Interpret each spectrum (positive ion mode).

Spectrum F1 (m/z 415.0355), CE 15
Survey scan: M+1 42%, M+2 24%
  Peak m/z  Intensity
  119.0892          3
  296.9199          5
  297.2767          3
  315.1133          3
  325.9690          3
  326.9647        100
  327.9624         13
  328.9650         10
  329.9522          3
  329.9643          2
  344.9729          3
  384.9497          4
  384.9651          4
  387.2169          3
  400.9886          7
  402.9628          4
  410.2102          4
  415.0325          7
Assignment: Reads as inorganic or metal-containing ion. A better scan would help confirm this. Eluted at 15.7 min.

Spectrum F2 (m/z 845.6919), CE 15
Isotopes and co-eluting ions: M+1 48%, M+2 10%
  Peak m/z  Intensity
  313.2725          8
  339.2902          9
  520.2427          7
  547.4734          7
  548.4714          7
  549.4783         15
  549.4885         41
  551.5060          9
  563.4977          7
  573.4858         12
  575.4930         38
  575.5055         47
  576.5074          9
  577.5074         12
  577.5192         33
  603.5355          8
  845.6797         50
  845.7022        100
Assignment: Unassigned. Eluted at 15.9 min.

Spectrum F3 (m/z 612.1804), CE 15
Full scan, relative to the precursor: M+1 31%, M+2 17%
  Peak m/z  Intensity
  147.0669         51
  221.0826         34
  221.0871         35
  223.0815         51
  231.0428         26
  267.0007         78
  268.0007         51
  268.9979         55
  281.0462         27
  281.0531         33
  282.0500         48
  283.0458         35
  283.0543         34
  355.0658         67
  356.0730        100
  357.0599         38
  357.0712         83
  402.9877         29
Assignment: Reads as siloxane background ion. A better scan would help confirm this. Eluted at 16.2 min.

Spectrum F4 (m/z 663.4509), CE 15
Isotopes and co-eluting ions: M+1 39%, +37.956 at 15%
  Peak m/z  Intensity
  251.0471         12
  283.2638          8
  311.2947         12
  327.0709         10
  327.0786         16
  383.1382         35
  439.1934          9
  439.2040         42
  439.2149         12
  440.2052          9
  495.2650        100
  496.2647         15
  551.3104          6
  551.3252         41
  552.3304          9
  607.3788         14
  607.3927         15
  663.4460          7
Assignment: Precursor loses C4H8 to 607.3927. Tentatively Tris(2,4-di-tert-butylphenyl)phosphate, CC(C)(C)c1ccc(OP(=O)(Oc2ccc(C(C)(C)C)cc2C(C)(C)C)Oc2ccc(C(C)(C)C)cc2C(C)(C)C)c(C(C)(C)C)c1 or a related isomer (C42H63O4P, [M+H]+). Class: Organic phosphoric acids and derivatives. Eluted at 17.6 min.
Structure candidates for C42H63O4P [M+H]+, most likely first: Tris(2,4-di-tert-butylphenyl)phosphate, CC(C)(C)c1ccc(OP(=O)(Oc2ccc(C(C)(C)C)cc2C(C)(C)C)Oc2ccc(C(C)(C)C)cc2C(C)(C)C)c(C(C)(C)C)c1 0.45 | tris(2,6-ditert-butylphenyl) phosphate, CC(C)(C)c1cccc(C(C)(C)C)c1OP(=O)(Oc1c(C(C)(C)C)cccc1C(C)(C)C)Oc1c(C(C)(C)C)cccc1C(C)(C)C 0.03 | something else 0.52

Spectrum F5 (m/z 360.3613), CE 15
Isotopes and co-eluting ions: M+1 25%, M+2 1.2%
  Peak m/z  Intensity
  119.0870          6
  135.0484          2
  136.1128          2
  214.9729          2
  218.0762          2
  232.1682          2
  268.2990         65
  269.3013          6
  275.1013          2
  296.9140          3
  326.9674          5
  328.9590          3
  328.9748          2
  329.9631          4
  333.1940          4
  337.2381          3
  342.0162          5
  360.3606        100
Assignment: Ranked ion formulas (unconfirmed): C25H46N+ (score 0.10, explains 24%). Eluted at 18.7 min.

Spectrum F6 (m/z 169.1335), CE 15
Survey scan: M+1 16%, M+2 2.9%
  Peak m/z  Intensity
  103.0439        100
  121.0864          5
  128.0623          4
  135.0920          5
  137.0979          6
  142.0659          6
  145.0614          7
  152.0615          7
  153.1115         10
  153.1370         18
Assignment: No annotation. Eluted at 19.4 min.

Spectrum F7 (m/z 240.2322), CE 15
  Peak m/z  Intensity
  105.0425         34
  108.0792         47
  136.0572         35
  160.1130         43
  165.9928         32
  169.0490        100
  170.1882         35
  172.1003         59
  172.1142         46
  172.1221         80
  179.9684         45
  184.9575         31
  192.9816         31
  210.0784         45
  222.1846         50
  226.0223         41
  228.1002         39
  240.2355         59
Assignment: No confident match or formula. The spectrum may be mixed. Eluted at 19.5 min.

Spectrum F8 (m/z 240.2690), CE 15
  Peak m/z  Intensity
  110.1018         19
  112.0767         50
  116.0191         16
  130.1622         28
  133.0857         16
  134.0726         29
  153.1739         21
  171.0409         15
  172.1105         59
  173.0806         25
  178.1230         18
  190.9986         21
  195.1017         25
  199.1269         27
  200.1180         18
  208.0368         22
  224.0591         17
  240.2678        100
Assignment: Ion formula probably C16H34N+. Possibly formed in the source. Much of the strong signal is not assigned to this ion. The spectrum may be mixed. Eluted at 20.2 min.

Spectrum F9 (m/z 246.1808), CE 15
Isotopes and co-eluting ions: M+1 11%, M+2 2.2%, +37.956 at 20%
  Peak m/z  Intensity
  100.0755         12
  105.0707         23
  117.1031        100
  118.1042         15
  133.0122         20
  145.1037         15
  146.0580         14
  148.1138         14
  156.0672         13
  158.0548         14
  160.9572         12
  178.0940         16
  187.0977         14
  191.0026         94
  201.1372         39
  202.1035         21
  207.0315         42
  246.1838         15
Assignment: Fragments with one fitting formula: 117.1031 C5H13N2O+. Eluted at 21.4 min.

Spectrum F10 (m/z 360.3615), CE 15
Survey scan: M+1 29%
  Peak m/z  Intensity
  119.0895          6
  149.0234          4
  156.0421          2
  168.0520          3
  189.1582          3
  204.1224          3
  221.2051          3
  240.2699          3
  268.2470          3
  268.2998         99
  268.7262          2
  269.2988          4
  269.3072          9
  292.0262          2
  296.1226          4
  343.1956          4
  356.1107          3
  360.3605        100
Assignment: Ranked ion formulas (unconfirmed): C25H46N+ (score 0.47, explains 33%). Eluted at 21.4 min.

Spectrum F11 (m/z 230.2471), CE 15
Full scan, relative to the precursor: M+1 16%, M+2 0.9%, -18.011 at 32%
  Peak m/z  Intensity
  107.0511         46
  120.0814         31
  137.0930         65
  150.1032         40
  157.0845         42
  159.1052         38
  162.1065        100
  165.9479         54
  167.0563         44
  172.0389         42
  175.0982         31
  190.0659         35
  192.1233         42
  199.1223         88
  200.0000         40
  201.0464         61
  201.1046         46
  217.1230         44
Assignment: Ion formula probably C14H32NO+. Much of the strong signal is not assigned to this ion. Eluted at 21.9 min.

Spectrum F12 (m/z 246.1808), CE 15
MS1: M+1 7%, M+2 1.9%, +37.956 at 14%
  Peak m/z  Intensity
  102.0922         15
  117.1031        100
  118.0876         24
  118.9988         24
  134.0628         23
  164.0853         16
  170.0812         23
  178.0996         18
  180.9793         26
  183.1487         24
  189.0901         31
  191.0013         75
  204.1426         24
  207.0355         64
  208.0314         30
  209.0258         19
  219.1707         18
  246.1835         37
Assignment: Precursor loses HCN to 219.1707. Fragments with one fitting formula: 117.1031 C5H13N2O+, 102.0922 C5H12NO+. Eluted at 22.0 min.

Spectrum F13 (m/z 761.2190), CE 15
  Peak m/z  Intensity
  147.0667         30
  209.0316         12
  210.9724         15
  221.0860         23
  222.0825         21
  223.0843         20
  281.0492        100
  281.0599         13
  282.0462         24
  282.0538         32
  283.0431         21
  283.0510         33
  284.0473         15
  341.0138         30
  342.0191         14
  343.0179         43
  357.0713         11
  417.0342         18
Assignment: Reads as siloxane background ion. The spectrum may be mixed. Eluted at 22.6 min.

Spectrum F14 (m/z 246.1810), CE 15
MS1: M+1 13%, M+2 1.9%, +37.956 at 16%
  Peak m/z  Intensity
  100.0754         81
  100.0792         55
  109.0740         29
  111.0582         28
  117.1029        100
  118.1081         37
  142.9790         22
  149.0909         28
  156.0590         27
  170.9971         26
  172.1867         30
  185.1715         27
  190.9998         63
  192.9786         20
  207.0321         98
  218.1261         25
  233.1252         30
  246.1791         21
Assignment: Fragments with one fitting formula: 117.1029 C5H13N2O+. Eluted at 23.1 min.

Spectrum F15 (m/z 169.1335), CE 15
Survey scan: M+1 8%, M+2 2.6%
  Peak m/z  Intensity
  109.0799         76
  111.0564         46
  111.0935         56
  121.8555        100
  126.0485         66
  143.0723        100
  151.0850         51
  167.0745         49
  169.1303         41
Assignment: Composition C9H17N2O+; not identified further. A better scan would help confirm this. Much of the strong signal is not assigned to this ion. Eluted at 23.2 min.

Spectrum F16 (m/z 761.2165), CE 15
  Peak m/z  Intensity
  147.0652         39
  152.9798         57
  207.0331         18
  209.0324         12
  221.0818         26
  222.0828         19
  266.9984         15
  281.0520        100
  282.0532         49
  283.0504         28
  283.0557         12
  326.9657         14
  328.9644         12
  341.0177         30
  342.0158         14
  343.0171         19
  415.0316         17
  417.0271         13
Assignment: Reads as siloxane background ion. The spectrum may be mixed. Eluted at 23.5 min.

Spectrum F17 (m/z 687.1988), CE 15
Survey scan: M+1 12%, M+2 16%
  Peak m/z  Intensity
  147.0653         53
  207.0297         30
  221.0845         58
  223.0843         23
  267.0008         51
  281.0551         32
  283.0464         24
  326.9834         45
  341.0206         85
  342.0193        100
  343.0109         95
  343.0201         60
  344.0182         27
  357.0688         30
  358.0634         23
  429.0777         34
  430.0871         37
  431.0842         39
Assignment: Ranked ion formulas (unconfirmed): C25H40N2O18P+ (score 0.15, explains 100%). Eluted at 23.5 min.

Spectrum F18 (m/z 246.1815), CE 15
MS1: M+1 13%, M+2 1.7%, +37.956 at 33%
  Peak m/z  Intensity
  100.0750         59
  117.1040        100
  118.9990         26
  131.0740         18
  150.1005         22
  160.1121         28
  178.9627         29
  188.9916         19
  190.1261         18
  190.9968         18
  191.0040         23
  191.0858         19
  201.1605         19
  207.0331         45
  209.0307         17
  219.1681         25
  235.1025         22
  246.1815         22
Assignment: Precursor loses CH3NO to 201.1605. Eluted at 24.0 min.

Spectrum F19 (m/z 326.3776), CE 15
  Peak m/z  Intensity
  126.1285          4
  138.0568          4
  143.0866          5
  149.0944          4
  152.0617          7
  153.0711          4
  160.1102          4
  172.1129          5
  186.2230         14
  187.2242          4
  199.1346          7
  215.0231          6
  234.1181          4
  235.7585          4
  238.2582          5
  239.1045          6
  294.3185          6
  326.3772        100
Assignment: Ion formula probably C22H48N+. The spectrum may be mixed. Eluted at 24.0 min.

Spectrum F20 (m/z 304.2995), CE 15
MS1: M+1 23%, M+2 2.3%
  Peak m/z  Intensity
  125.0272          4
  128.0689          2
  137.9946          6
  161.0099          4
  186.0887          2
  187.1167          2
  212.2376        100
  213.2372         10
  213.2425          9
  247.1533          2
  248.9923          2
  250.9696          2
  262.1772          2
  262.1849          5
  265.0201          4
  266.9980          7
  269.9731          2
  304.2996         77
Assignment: Tentatively Benzododecinium, CCCCCCCCCCCC[N+](C)(C)Cc1ccccc1 or a related isomer (C21H38N, [M]+). Class: Benzene and substituted derivatives. Eluted at 24.8 min.
Structure candidates for C21H38N [M]+, most likely first: Benzododecinium, CCCCCCCCCCCC[N+](C)(C)Cc1ccccc1 0.56 | something else 0.44

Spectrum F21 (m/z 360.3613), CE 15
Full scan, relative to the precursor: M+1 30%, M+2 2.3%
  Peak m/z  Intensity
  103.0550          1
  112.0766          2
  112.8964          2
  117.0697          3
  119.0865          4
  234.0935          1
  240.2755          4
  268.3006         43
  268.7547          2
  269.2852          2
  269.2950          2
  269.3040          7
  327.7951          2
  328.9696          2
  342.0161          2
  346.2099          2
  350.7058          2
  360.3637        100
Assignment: Tentatively Cetalkonium, CCCCCCCCCCCCCCCC[N+](C)(C)Cc1ccccc1 or a related isomer (C25H46N, [M]+). Class: Benzene and substituted derivatives. Eluted at 25.0 min.
Structure candidates for C25H46N [M]+, most likely first: Cetalkonium, CCCCCCCCCCCCCCCC[N+](C)(C)Cc1ccccc1 0.56 | benzyl-diethyl-tetradecylazanium, CCCCCCCCCCCCCC[N+](CC)(CC)Cc1ccccc1 0.03 | something else 0.41

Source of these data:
Instrument: Waters SYNAPT G2-S
